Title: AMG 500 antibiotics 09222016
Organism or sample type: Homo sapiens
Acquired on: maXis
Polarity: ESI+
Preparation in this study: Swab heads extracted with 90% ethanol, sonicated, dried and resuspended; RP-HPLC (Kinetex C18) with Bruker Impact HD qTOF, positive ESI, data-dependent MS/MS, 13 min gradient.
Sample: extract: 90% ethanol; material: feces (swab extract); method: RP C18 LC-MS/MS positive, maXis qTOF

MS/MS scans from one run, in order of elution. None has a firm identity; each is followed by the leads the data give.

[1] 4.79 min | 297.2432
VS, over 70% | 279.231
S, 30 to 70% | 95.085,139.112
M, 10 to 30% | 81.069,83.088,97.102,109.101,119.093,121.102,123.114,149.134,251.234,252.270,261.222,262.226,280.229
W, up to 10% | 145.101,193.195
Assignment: Composition C18H33O3+; not identified further. This scan alone may not settle the call.

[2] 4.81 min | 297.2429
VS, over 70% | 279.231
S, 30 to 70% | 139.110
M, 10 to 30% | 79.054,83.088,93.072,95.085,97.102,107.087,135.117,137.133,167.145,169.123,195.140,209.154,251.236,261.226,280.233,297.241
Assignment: Composition C18H33O3+; not identified further. This scan alone may not settle the call.

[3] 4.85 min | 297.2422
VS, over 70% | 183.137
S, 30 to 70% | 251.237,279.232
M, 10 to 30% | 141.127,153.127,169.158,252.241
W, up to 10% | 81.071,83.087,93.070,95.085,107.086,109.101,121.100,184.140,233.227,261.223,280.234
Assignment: C18H33O3+; most likely C18H32O3 as [M+H]+. No structure assigned.
Annotated peaks: 81.071 C6H9+; 93.070 C7H9+; 95.085 C7H11+; 107.086 C8H11+; 109.101 C8H13+; 121.100 C9H13+; 141.127 C9H17O+; 153.127 C10H17O+; 169.158 C11H21O+; 183.137 C11H19O2+; 233.227 C17H29+ (CH2O2 + H2O lost); 251.237 C17H31O+ (CH2O2 lost); 279.232 C18H31O2+ (H2O lost)

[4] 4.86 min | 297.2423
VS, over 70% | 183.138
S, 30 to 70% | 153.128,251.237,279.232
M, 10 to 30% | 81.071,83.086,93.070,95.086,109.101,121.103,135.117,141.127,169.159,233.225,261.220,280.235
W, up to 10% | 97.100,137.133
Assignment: C18H33O3+; most likely C18H32O3 as [M+H]+. No structure assigned.
Annotated peaks: 81.071 C6H9+; 83.086 C6H11+; 93.070 C7H9+; 95.086 C7H11+; 109.101 C8H13+; 135.117 C10H15+; 137.133 C10H17+; 141.127 C9H17O+; 153.128 C10H17O+; 169.159 C11H21O+; 183.138 C11H19O2+; 251.237 C17H31O+ (CH2O2 lost); 279.232 C18H31O2+ (H2O lost)

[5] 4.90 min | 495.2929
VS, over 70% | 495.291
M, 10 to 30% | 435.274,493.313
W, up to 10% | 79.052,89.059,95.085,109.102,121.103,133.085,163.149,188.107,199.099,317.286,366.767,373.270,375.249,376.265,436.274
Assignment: Tentative composition C25H44NaO8+. This scan alone may not settle the call.

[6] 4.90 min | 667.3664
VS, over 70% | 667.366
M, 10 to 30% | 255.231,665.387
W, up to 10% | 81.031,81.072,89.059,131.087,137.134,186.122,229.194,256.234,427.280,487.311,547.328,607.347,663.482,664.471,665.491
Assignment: Tentative composition C33H56NaO12+.

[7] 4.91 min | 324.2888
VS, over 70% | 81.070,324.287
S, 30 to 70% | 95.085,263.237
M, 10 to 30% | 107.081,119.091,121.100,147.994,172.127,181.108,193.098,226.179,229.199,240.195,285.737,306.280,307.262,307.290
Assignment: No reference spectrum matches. Tentative formulas, best first: C20H38NO2+ (32% of fragment height). Top candidate: [M+H]+ of C20H37NO2. Assuming C20H38NO2+: fragment formulas: 306.280 C20H36NO+, 263.237 C18H31O+, 95.085 C7H11+, 81.070 C6H9+. Neutral losses: NH3 to 307.262, H2O to 306.280.

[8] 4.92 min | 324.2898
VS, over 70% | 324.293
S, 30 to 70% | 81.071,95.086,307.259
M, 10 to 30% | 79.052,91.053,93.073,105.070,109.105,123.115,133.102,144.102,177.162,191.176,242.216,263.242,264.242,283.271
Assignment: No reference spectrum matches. No confident formula. By mass alone: 144.102 C7H14NO2+, 105.070 C8H9+, 95.086 C7H11+.

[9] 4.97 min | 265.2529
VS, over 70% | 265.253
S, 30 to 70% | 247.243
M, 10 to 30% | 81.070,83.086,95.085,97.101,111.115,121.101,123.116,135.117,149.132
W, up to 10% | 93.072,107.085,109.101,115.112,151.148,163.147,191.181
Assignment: Composition C18H33O+; not identified further. This scan alone may not settle the call.
Annotated peaks: 81.070 C6H9+; 83.086 C6H11+; 97.101 C7H13+; 107.085 C8H11+; 109.101 C8H13+; 115.112 C7H15O+; 121.101 C9H13+; 123.116 C9H15+; 135.117 C10H15+; 151.148 C11H19+; 247.243 C18H31+ (H2O lost); 265.253 C18H33O+ (precursor)

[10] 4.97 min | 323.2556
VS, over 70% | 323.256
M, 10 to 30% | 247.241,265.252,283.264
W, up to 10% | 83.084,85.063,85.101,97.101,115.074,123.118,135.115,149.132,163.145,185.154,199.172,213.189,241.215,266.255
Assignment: Tentative composition C18H36NaO3+.
Annotated peaks: 85.101 C6H13+; 97.101 C7H13+; 123.118 C9H15+; 149.132 C11H17+; 185.154 C11H21O2+; 265.252 C18H33O+ (H3NaO2 lost); 283.264 C18H35O2+ (HNaO lost); 323.256 C18H36NaO3+ (precursor)

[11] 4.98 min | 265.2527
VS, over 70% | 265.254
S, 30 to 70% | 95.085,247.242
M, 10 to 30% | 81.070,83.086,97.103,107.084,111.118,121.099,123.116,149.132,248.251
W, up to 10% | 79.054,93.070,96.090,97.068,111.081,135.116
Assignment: Composition C18H33O+; not identified further. This scan alone may not settle the call.
Annotated peaks: 79.054 C6H7+; 81.070 C6H9+; 83.086 C6H11+; 93.070 C7H9+; 95.085 C7H11+; 111.081 C7H11O+; 247.242 C18H31+ (H2O lost); 265.254 C18H33O+ (precursor)

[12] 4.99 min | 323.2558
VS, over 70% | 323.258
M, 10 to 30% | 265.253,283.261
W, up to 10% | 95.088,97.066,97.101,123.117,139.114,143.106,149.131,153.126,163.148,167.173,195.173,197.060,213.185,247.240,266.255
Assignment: Tentative composition C18H36NaO3+.

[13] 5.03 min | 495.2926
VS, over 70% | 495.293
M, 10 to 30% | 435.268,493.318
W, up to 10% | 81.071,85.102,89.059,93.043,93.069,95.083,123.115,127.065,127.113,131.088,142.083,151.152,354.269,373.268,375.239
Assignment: Tentative composition C25H44NaO8+.

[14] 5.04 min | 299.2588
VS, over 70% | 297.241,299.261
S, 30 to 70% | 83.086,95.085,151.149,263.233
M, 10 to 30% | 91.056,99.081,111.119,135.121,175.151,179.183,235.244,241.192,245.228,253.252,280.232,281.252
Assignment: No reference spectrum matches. No confident formula. Neutral losses: 3 H2O to 245.228, CH2O2 + H2O to 235.244. By mass alone: 99.081 C6H11O+, 95.085 C7H11+.

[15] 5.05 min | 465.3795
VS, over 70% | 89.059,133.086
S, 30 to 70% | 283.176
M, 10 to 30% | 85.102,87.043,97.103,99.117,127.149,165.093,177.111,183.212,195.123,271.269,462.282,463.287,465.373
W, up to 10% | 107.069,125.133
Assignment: C25H53O7+; most likely C25H52O7 as [M+H]+. No structure assigned. Class: Organooxygen compounds. This scan alone may not settle the call.
Annotated peaks: 87.043 C4H7O2+; 99.117 C7H15+; 125.133 C9H17+; 127.149 C9H19+; 195.123 C8H19O5+; 283.176 C12H27O7+
Candidates for C25H52O7 [M+H]+, with the chance of each: CCCCCCCCCCCCCOCCOCCOCCOCCOCCOCCO (0.27); CC(C)CCCCCCCCCCOCCOCCOCCOCCOCCOCCO (0.04); other (0.69)
